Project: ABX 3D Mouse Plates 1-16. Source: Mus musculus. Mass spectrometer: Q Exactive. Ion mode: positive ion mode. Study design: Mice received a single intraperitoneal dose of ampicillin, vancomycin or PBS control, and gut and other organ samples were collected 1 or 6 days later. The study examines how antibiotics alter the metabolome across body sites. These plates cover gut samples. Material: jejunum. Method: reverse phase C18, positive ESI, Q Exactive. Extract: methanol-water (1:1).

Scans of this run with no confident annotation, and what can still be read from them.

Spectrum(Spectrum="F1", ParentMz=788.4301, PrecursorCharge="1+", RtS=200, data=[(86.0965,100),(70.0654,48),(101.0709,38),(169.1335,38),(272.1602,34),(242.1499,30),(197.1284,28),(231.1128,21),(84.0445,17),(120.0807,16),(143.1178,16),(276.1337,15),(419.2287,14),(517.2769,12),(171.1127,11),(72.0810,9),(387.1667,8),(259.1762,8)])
C37H58N9O10+; most likely C37H57N9O10 as [M+H]+. No structure assigned.
Peak formulas, by exact mass: 70.0654 C4H8N+; 72.0810 C4H10N+; 84.0445 C4H6NO+; 86.0965 C5H12N+; 101.0709 C4H9N2O+; 120.0807 C8H10N+; 143.1178 C7H15N2O+; 169.1335 C9H17N2O+; 171.1127 C8H15N2O2+; 197.1284 C10H17N2O2+; 231.1128 C13H15N2O2+; 242.1499 C11H20N3O3+; 259.1762 C11H23N4O3+; 272.1602 C12H22N3O4+; 276.1337 C14H18N3O3+

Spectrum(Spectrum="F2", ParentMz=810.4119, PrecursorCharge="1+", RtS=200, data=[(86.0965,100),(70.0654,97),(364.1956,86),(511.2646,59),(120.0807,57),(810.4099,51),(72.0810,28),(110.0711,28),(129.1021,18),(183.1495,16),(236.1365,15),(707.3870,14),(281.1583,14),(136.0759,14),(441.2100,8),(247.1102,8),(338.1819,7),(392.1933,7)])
C37H57N9NaO10+; most likely C37H57N9O10 as [M+Na]+. No structure assigned. This ion alone may not settle the call.
Peak formulas, by exact mass: 70.0654 C4H8N+; 72.0810 C4H10N+; 86.0965 C5H12N+; 110.0711 C5H8N3+; 120.0807 C8H10N+; 136.0759 C8H10NO+; 183.1495 C10H19N2O+; 810.4099 C37H57N9NaO10+ (precursor)

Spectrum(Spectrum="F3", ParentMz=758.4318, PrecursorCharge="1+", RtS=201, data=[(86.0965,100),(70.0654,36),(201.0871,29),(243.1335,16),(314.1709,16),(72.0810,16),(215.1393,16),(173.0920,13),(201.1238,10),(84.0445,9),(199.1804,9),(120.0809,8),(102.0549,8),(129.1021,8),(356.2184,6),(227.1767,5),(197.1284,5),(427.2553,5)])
Small ions: 173.0920 C7H13N2O3+, 120.0809 C8H10N+, 102.0549 C4H8NO2+, 86.0965 C5H12N+, 84.0445 C4H6NO+, 72.0810 C4H10N+, 70.0654 C4H8N+. Possible markers: 86.0965 (leucine or isoleucine immonium), 70.0654 (proline immonium).

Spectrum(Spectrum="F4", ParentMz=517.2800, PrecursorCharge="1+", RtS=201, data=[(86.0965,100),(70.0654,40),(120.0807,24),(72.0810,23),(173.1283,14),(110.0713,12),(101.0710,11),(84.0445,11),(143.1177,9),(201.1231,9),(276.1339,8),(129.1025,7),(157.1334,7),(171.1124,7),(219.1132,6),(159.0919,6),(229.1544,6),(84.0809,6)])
Tentative composition C22H41N6O6S+. This spectrum alone may not be enough to confirm it.
Chance of each structure for C22H40N6O6S [M+H]+: CSCCC(NC(=O)C(C)N)C(=O)NC(C)C(=O)N1CCCC1C(=O)NC(CCCCN)C(=O)O (in silico): 0.13; not listed: 0.87
Peak formulas, by exact mass: 70.0654 C4H8N+; 72.0810 C4H10N+; 84.0445 C4H6NO+; 84.0809 C5H10N+; 86.0965 C5H12N+; 101.0710 C4H9N2O+; 110.0713 C5H8N3+; 120.0807 C8H10N+; 143.1177 C7H15N2O+; 157.1334 C8H17N2O+; 159.0919 C10H11N2+; 171.1124 C8H15N2O2+; 173.1283 C8H17N2O2+; 201.1231 C9H17N2O3+; 219.1132 C12H15N2O2+; 229.1544 C11H21N2O3+; 276.1339 C14H18N3O3+

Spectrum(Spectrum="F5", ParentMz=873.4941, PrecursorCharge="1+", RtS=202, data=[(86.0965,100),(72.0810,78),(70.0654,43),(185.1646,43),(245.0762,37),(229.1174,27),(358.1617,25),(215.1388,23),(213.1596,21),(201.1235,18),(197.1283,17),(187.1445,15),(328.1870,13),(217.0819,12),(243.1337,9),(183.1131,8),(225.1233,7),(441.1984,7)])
Tentative composition C39H69N8O14+.
Peak formulas, by exact mass: 70.0654 C4H8N+; 72.0810 C4H10N+; 86.0965 C5H12N+; 183.1131 C9H15N2O2+; 185.1646 C10H21N2O+; 187.1445 C9H19N2O2+; 197.1283 C10H17N2O2+; 201.1235 C9H17N2O3+; 213.1596 C11H21N2O2+; 215.1388 C10H19N2O3+; 217.0819 C8H13N2O5+; 225.1233 C11H17N2O3+; 229.1174 C10H17N2O4+; 243.1337 C11H19N2O4+; 245.0762 C9H13N2O6+

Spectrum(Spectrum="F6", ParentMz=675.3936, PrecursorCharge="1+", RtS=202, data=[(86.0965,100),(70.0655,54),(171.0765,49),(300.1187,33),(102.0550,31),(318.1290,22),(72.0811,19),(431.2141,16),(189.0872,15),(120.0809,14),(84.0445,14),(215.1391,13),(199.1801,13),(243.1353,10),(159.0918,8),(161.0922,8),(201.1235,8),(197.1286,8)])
C30H55N6O11+; most likely C30H54N6O11 as [M+H]+. No structure assigned. Likely class: Carboxylic acids and derivatives. A better scan would help confirm this.
Peak formulas, by exact mass: 70.0655 C4H8N+; 72.0811 C4H10N+; 84.0445 C4H6NO+; 86.0965 C5H12N+; 102.0550 C4H8NO2+; 120.0809 C8H10N+; 159.0918 C10H11N2+; 161.0922 C6H13N2O3+; 171.0765 C7H11N2O3+; 189.0872 C7H13N2O4+; 197.1286 C10H17N2O2+; 199.1801 C11H23N2O+; 201.1235 C9H17N2O3+; 215.1391 C10H19N2O3+; 243.1353 C12H15N6+; 300.1187 C12H18N3O6+; 431.2141 C18H31N4O8+

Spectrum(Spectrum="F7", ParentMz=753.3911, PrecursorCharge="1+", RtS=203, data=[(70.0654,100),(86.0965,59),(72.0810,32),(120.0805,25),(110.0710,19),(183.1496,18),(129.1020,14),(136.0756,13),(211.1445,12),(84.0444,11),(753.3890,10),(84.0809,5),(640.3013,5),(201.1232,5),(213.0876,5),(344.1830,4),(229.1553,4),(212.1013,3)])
C35H54N8NaO9+; most likely C35H54N8O9 as [M+Na]+. No structure assigned. This ion alone may not settle the call.
Peak formulas, by exact mass: 70.0654 C4H8N+; 72.0810 C4H10N+; 84.0444 C4H6NO+; 84.0809 C5H10N+; 86.0965 C5H12N+; 110.0710 C5H8N3+; 120.0805 C8H10N+; 136.0756 C8H10NO+; 183.1496 C10H19N2O+; 201.1232 C9H17N2O3+; 211.1445 C11H19N2O2+; 753.3890 C35H54N8NaO9+ (precursor)

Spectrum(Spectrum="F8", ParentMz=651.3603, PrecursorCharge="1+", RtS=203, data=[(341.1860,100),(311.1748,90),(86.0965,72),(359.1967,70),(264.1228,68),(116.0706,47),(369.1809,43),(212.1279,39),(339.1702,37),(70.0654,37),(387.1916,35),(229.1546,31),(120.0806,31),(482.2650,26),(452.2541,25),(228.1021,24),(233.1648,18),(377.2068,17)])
Tentative composition C32H51N4O10+.
Peak formulas, by exact mass: 70.0654 C4H8N+; 86.0965 C5H12N+; 116.0706 C5H10NO2+; 120.0806 C8H10N+; 212.1279 C11H18NO3+; 228.1021 C14H14NO2+; 229.1546 C11H21N2O3+; 233.1648 C14H21N2O+; 264.1228 C14H18NO4+; 311.1748 C19H23N2O2+; 339.1702 C20H23N2O3+; 341.1860 C20H25N2O3+; 359.1967 C20H27N2O4+; 369.1809 C21H25N2O4+; 377.2068 C20H29N2O5+; 387.1916 C21H27N2O5+; 452.2541 C28H36O5+•; 482.2650 C29H38O6+•

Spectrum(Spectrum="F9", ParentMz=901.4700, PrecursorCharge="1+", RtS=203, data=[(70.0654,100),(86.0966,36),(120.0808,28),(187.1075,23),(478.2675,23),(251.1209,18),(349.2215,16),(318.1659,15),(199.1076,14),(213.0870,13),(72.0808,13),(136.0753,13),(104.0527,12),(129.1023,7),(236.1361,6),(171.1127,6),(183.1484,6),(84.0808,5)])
Small ions: 171.1127 C8H15N2O2+, 120.0808 C8H10N+, 86.0966 C5H12N+, 84.0808 C5H10N+, 72.0808 C4H10N+, 70.0654 C4H8N+. Possible markers: 120.0808 (phenylalanine immonium), 86.0966 (leucine or isoleucine immonium), 70.0654 (proline immonium).

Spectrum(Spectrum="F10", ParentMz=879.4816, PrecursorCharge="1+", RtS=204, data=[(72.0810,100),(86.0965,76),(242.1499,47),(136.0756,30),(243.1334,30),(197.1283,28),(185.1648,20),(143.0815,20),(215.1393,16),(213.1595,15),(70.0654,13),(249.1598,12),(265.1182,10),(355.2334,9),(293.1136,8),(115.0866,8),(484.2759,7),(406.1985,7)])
Tentative composition C41H67N8O13+.
Peak formulas, by exact mass: 70.0654 C4H8N+; 72.0810 C4H10N+; 86.0965 C5H12N+; 115.0866 C5H11N2O+; 136.0756 C8H10NO+; 143.0815 C6H11N2O2+; 185.1648 C10H21N2O+; 197.1283 C10H17N2O2+; 213.1595 C11H21N2O2+; 215.1393 C10H19N2O3+; 242.1499 C11H20N3O3+; 243.1334 C11H19N2O4+; 249.1598 C14H21N2O2+; 265.1182 C13H17N2O4+

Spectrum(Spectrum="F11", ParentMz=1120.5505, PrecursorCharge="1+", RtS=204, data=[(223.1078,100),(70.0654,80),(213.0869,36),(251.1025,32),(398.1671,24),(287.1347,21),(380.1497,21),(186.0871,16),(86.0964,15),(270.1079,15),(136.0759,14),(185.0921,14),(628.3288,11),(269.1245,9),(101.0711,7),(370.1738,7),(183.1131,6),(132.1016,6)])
Small ions: 136.0759 C8H10NO+, 101.0711 C4H9N2O+, 86.0964 C5H12N+, 70.0654 C4H8N+. Possible markers: 86.0964 (leucine or isoleucine immonium), 70.0654 (proline immonium).

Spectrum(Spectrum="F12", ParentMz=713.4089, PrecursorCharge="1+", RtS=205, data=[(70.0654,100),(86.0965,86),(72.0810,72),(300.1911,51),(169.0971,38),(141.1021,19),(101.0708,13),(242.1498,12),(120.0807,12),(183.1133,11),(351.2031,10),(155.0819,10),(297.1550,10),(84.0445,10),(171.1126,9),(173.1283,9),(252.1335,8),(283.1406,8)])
Small ions: 173.1283 C8H17N2O2+, 171.1126 C8H15N2O2+, 169.0971 C8H13N2O2+, 155.0819 C7H11N2O2+, 141.1021 C7H13N2O+, 120.0807 C8H10N+, 101.0708 C4H9N2O+, 86.0965 C5H12N+, 84.0445 C4H6NO+, 72.0810 C4H10N+, 70.0654 C4H8N+. Possible markers: 86.0965 (leucine or isoleucine immonium), 70.0654 (proline immonium).

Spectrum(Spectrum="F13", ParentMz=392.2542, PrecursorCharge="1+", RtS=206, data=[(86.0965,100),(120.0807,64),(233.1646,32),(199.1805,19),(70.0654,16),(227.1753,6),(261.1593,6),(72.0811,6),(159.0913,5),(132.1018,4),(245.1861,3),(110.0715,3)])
Tentatively Leu-Ile-Phe, CCC(C)C(NC(=O)C(N)CC(C)C)C(=O)NC(Cc1ccccc1)C(=O)O or a related isomer (C21H33N3O4, [M+H]+). Likely class: Polypeptides.
Chance of each structure for C21H33N3O4 [M+H]+: Leu-Leu-Phe, CC(C)CC(N)C(=O)NC(CC(C)C)C(=O)NC(Cc1ccccc1)C(=O)O: 0.14; Ile-Leu-Phe, CCC(C)C(N)C(=O)NC(CC(C)C)C(=O)NC(Cc1ccccc1)C(=O)O: 0.05; Ile-Ile-Phe, CCC(C)C(N)C(=O)NC(C(=O)NC(Cc1ccccc1)C(=O)O)C(C)CC: 0.04; Leu-Ile-Phe, CCC(C)C(NC(=O)C(N)CC(C)C)C(=O)NC(Cc1ccccc1)C(=O)O: 0.03; not listed: 0.74
Peak formulas, by exact mass: 70.0654 C4H8N+; 72.0811 C4H10N+; 86.0965 C5H12N+; 120.0807 C8H10N+; 159.0913 C10H11N2+; 199.1805 C11H23N2O+; 227.1753 C12H23N2O2+; 233.1646 C14H21N2O+; 261.1593 C15H21N2O2+

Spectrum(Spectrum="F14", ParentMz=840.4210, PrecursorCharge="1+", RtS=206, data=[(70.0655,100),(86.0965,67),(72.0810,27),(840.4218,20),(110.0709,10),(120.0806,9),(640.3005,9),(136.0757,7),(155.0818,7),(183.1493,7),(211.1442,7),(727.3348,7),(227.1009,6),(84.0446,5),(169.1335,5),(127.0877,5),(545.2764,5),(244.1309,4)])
Small ions: 169.1335 C9H17N2O+, 155.0818 C7H11N2O2+, 136.0757 C8H10NO+, 120.0806 C8H10N+, 110.0709 C5H8N3+, 86.0965 C5H12N+, 84.0446 C4H6NO+, 72.0810 C4H10N+, 70.0655 C4H8N+. Possible markers: 86.0965 (leucine or isoleucine immonium), 70.0655 (proline immonium).

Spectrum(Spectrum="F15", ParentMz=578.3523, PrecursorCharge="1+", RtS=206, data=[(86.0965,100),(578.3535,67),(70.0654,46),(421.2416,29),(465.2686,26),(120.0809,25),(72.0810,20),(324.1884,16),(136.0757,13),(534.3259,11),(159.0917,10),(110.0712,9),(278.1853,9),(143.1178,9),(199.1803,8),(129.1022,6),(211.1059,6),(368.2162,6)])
C27H49N5NaO7+; most likely C27H49N5O7 as [M+Na]+. No structure assigned.
Peak formulas, by exact mass: 70.0654 C4H8N+; 72.0810 C4H10N+; 86.0965 C5H12N+; 110.0712 C5H8N3+; 120.0809 C8H10N+; 136.0757 C8H10NO+; 143.1178 C7H15N2O+; 159.0917 C10H11N2+; 199.1803 C11H23N2O+; 211.1059 C8H16N2NaO3+; 368.2162 C16H31N3NaO5+; 421.2416 C19H34N4NaO5+; 465.2686 C21H38N4NaO6+; 534.3259 C25H45N5NaO6+ (C2H4O lost); 578.3535 C27H49N5NaO7+ (precursor)

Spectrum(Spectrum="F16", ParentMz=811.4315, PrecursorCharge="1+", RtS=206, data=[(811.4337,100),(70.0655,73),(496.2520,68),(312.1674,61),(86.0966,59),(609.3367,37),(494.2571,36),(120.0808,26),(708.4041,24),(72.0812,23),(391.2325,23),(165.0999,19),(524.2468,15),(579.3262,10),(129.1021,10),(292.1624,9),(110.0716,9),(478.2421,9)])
C38H60N8NaO10+; most likely C38H60N8O10 as [M+Na]+. No structure assigned. Likely class: Polypeptides. This ion alone may not settle the call.
Peak formulas, by exact mass: 70.0655 C4H8N+; 72.0812 C4H10N+; 86.0966 C5H12N+; 110.0716 C5H8N3+; 120.0808 C8H10N+; 165.0999 C7H14N2NaO+; 708.4041 C35H55N7NaO7+; 811.4337 C38H60N8NaO10+ (precursor)

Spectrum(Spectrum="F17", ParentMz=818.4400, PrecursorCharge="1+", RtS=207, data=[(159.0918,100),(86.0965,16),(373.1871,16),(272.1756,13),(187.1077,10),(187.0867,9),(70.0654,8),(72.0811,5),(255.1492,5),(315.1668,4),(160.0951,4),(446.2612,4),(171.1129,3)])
Tentative composition C38H60N9O11+.
Peak formulas, by exact mass: 70.0654 C4H8N+; 72.0811 C4H10N+; 86.0965 C5H12N+; 159.0918 C10H11N2+; 187.0867 C11H11N2O+; 187.1077 C8H15N2O3+; 255.1492 C16H19N2O+; 272.1756 C16H22N3O+

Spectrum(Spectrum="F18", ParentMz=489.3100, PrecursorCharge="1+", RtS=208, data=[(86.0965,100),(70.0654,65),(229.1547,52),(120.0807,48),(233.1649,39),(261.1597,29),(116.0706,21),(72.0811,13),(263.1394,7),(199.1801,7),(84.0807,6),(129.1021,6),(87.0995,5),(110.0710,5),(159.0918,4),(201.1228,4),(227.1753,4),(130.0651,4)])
Candidate ion formulas, none certain: C31H41N2O3+ 0.52. If right, neutral C31H40N2O3, [M+H]+. Assuming C31H41N2O3+: fragment formulas: 263.1394 C14H19N2O3+, 261.1597 C15H21N2O2+, 233.1649 C14H21N2O+, 229.1547 C11H21N2O3+, 199.1801 C11H23N2O+, 120.0807 C8H10N+, 116.0706 C5H10NO2+, 86.0965 C5H12N+, 84.0807 C5H10N+, 72.0811 C4H10N+, 70.0654 C4H8N+.

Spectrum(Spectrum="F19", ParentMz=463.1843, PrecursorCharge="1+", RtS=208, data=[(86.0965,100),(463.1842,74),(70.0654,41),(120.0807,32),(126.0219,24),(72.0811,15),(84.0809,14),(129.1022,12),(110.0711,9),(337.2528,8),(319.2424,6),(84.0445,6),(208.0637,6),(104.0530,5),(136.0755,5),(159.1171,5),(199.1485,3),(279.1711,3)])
Tentatively Diferuloyl putrescine, COc1cc(C=CC(=O)NCCCCNC(=O)C=Cc2ccc(O)c(OC)c2)ccc1O (C24H28N2O6, [M+Na]+).
Chance of each structure for C24H28N2O6 [M+Na]+: Diferuloyl putrescine, COc1cc(C=CC(=O)NCCCCNC(=O)C=Cc2ccc(O)c(OC)c2)ccc1O: 0.64; COc1ccc(C=CC(=O)NCCCCNC(=O)C=Cc2ccc(OC)c(O)c2)cc1O: 0.05; not listed: 0.31
Peak formulas, by exact mass: 70.0654 C4H8N+; 72.0811 C4H10N+; 84.0445 C4H6NO+; 84.0809 C5H10N+; 86.0965 C5H12N+; 120.0807 C8H10N+; 136.0755 C8H10NO+; 159.1171 C12H15+; 463.1842 C24H28N2NaO6+ (precursor)

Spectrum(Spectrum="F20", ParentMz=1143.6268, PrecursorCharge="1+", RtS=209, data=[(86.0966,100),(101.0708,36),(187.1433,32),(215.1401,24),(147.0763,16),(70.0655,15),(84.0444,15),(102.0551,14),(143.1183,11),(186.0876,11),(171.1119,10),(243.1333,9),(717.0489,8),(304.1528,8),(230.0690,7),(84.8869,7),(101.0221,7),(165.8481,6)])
Small ions: 147.0763 C5H11N2O3+, 143.1183 C7H15N2O+, 102.0551 C4H8NO2+, 101.0708 C4H9N2O+, 86.0966 C5H12N+, 84.0444 C4H6NO+, 70.0655 C4H8N+. Possible markers: 86.0966 (leucine or isoleucine immonium), 84.0444 (glutamate or glutamine fragment), 70.0655 (proline immonium).

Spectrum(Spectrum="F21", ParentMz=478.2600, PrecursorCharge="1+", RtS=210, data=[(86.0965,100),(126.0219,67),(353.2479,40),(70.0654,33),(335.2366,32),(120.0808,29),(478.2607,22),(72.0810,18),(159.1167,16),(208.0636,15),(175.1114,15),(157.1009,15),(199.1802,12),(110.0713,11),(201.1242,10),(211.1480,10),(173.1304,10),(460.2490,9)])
Tentative composition C26H40NO5S+. Likely class: Steroids and steroid derivatives.
Peak formulas, by exact mass: 70.0654 C4H8N+; 72.0810 C4H10N+; 86.0965 C5H12N+; 120.0808 C8H10N+; 126.0219 C2H8NO3S+; 157.1009 C12H13+; 159.1167 C12H15+; 175.1114 C12H15O+; 208.0636 C7H14NO4S+; 211.1480 C16H19+; 335.2366 C24H31O+; 353.2479 C24H33O2+; 478.2607 C26H40NO5S+ (precursor)

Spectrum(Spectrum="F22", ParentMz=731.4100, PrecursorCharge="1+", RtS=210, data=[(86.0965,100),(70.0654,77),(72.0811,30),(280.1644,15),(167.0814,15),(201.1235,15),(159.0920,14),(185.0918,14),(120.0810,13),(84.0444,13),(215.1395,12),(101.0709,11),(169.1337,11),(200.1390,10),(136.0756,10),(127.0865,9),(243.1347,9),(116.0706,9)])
Small ions: 169.1337 C9H17N2O+, 167.0814 C8H11N2O2+, 159.0920 C10H11N2+, 136.0756 C8H10NO+, 127.0865 C6H11N2O+, 120.0810 C8H10N+, 116.0706 C5H10NO2+, 101.0709 C4H9N2O+, 86.0965 C5H12N+, 84.0444 C4H6NO+, 72.0811 C4H10N+, 70.0654 C4H8N+. Possible markers: 86.0965 (leucine or isoleucine immonium), 70.0654 (proline immonium).

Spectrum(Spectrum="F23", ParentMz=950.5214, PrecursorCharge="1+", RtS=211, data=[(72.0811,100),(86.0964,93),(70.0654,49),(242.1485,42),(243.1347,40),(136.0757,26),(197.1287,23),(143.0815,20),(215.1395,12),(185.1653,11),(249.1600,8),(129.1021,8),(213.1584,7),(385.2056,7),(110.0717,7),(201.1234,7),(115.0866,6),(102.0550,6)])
Small ions: 143.0815 C6H11N2O2+, 136.0757 C8H10NO+, 115.0866 C5H11N2O+, 102.0550 C4H8NO2+, 86.0964 C5H12N+, 72.0811 C4H10N+, 70.0654 C4H8N+. Possible markers: 136.0757 (tyrosine immonium), 86.0964 (leucine or isoleucine immonium), 70.0654 (proline immonium).

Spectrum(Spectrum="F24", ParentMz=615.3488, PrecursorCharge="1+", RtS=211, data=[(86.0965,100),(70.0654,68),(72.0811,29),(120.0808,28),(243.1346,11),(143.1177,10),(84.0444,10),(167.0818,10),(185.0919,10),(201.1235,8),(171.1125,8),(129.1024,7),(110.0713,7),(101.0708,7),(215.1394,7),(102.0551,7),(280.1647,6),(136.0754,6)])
Tentative composition C31H47N6O7+.
Peak formulas, by exact mass: 70.0654 C4H8N+; 72.0811 C4H10N+; 84.0444 C4H6NO+; 86.0965 C5H12N+; 101.0708 C4H9N2O+; 102.0551 C4H8NO2+; 110.0713 C5H8N3+; 120.0808 C8H10N+; 136.0754 C8H10NO+; 143.1177 C7H15N2O+; 167.0818 C8H11N2O2+; 171.1125 C8H15N2O2+; 185.0919 C8H13N2O3+; 201.1235 C9H17N2O3+; 215.1394 C10H19N2O3+; 280.1647 C14H22N3O3+

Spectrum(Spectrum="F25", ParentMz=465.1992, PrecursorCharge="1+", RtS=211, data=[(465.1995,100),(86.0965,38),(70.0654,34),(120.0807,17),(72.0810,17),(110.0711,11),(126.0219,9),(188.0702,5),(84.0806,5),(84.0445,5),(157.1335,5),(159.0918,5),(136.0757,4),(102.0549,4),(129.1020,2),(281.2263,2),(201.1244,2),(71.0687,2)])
C24H30N2NaO6+; most likely C24H30N2O6 as [M+Na]+. No structure assigned. Likely class: Cinnamic acids and derivatives. This ion alone may not settle the call.
Peak formulas, by exact mass: 70.0654 C4H8N+; 72.0810 C4H10N+; 84.0445 C4H6NO+; 84.0806 C5H10N+; 86.0965 C5H12N+; 102.0549 C4H8NO2+; 120.0807 C8H10N+; 136.0757 C8H10NO+; 157.1335 C8H17N2O+; 159.0918 C10H11N2+; 188.0702 C11H10NO2+; 201.1244 C12H18NaO+; 281.2263 C21H29+; 465.1995 C24H30N2NaO6+ (precursor)
